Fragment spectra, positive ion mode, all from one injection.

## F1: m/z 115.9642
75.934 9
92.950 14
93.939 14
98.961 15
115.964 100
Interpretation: Likely inorganic or metal-containing ion. (p = 0.65). Elutes at 10.9 min.

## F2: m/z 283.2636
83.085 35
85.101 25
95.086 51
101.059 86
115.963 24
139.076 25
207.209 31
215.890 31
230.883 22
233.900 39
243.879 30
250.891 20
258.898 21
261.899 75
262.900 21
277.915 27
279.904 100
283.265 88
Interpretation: Small ions: 95.086 C7H11+, 85.101 C6H13+, 83.085 C6H11+. Elutes at 10.9 min.

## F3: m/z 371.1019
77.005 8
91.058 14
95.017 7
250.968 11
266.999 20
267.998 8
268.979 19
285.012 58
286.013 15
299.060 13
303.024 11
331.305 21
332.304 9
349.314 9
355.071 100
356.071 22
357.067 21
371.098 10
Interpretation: Likely siloxane background ion. (p = 0.95). Elutes at 10.8 min.

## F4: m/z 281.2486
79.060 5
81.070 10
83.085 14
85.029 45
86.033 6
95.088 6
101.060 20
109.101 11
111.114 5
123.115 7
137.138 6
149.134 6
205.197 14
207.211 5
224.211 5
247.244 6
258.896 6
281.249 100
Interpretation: Small ions: 109.101 C8H13+, 101.060 C5H9O2+, 85.029 C4H5O2+, 83.085 C6H11+, 81.070 C6H9+. Tentative formulas, best first: C18H33O2+ (41% of fragment height). Elutes at 10.7 min.

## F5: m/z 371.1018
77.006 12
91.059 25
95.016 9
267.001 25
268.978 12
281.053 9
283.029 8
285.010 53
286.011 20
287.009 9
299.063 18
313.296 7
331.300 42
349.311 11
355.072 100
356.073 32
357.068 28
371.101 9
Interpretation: Likely siloxane background ion. (p = 0.95). Elutes at 10.8 min.

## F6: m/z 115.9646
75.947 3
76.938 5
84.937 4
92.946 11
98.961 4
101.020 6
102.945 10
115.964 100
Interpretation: Likely inorganic or metal-containing ion. (p = 0.65). Elutes at 11.0 min.

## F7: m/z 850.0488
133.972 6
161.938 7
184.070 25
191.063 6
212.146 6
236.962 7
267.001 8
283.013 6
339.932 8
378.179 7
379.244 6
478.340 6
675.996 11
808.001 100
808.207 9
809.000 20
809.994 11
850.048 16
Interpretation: Neutral losses: C3H6 to 808.001. Elutes at 10.9 min.

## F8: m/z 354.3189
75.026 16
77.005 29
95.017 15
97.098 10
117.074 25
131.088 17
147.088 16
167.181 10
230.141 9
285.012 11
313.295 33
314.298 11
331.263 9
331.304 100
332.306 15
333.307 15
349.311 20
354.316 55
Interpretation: No confident match or formula. Elutes at 10.8 min.

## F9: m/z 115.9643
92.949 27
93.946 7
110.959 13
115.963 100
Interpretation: Likely inorganic or metal-containing ion. This scan alone may not settle the call. (p = 0.78). Elutes at 11.0 min.

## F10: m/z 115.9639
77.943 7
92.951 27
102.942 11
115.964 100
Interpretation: Likely inorganic or metal-containing ion. This scan alone may not settle the call. (p = 0.78). Elutes at 10.7 min.

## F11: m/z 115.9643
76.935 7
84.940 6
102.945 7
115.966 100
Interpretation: Likely inorganic or metal-containing ion. This scan alone may not settle the call. (p = 0.78). Elutes at 10.9 min.

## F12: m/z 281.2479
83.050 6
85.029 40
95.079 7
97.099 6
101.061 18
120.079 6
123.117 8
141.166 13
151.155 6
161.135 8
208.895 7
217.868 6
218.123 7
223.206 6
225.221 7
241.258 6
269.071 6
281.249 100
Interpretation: Best ion formula, uncertain: C18H33O2+. Elutes at 10.7 min.

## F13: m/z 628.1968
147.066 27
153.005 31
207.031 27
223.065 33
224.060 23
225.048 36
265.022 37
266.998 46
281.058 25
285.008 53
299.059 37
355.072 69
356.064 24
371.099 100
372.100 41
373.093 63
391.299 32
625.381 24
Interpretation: Likely siloxane background ion. This scan alone may not settle the call. (p = 0.88). Elutes at 11.0 min.

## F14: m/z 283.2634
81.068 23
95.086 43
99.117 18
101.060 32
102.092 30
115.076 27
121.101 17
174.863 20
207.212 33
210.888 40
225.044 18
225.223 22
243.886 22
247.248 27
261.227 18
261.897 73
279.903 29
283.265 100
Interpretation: Small ions: 115.076 C6H11O2+, 99.117 C7H15+, 95.086 C7H11+. Elutes at 10.9 min.

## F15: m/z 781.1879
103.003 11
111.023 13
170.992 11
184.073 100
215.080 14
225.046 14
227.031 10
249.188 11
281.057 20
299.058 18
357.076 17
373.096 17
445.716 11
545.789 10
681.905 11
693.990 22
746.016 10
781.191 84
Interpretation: Small ions: 103.003 C3H3O4+. Elutes at 10.7 min.

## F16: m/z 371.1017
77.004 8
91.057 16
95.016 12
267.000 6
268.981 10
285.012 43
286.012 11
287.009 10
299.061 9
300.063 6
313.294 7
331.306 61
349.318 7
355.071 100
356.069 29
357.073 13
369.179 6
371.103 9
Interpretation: Likely siloxane background ion. (p = 0.95). Elutes at 10.8 min.

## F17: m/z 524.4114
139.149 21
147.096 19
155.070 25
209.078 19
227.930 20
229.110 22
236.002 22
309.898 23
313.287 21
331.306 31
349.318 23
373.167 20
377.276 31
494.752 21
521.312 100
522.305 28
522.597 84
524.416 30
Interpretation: Small ions: 155.070 C8H11O3+, 139.149 C10H19+. Elutes at 10.9 min.

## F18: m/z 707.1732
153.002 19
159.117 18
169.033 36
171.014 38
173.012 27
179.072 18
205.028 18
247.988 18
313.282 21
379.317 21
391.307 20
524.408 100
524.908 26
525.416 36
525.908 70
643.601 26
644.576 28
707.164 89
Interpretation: Small ions: 159.117 C12H15+. Elutes at 11.0 min.

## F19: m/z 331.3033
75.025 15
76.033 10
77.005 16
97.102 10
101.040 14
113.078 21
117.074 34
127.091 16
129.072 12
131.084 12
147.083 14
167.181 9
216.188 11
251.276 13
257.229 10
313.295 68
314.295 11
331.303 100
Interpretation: Small ions: 97.102 C7H13+. Elutes at 11.0 min.

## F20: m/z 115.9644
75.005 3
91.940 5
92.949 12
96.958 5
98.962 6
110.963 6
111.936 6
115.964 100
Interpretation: Likely inorganic or metal-containing ion. (p = 0.65). Elutes at 11.0 min.

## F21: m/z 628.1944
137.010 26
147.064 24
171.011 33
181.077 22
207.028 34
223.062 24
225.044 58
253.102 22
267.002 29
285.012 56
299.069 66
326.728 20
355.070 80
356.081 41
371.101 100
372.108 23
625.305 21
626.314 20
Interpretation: Likely siloxane background ion. This scan alone may not settle the call. (p = 0.93). Elutes at 11.0 min.

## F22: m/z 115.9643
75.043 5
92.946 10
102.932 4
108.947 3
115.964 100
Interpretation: Likely inorganic or metal-containing ion. (p = 0.65). Elutes at 10.8 min.

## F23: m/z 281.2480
85.029 77 C4H5O2+
93.072 6
101.059 38 C5H9O2+
113.060 14 C6H9O2+
115.074 7
117.963 7
137.135 8
184.881 7
192.907 10
197.942 8
206.196 7
211.891 6
219.139 6
236.882 10
238.881 7
241.887 8
257.997 7
281.248 100 C18H33O2+ (precursor)
Interpretation: Best ion formula, uncertain: C18H33O2+. (p = 0.86). Elutes at 10.7 min.

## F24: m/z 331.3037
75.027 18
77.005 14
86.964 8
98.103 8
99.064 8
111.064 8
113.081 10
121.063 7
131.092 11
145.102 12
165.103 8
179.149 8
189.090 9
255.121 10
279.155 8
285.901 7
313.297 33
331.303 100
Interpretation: Not annotated. Elutes at 11.0 min.

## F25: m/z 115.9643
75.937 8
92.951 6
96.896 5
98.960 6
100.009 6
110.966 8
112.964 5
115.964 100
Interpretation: Likely inorganic or metal-containing ion. (p = 0.65). Elutes at 10.7 min.

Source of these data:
Instrument: maXis 4G
Study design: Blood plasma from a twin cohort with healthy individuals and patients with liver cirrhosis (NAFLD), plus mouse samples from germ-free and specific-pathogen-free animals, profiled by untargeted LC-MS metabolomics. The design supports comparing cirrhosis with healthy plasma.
Run type: blank
Study: Nobel twin study blood plasma
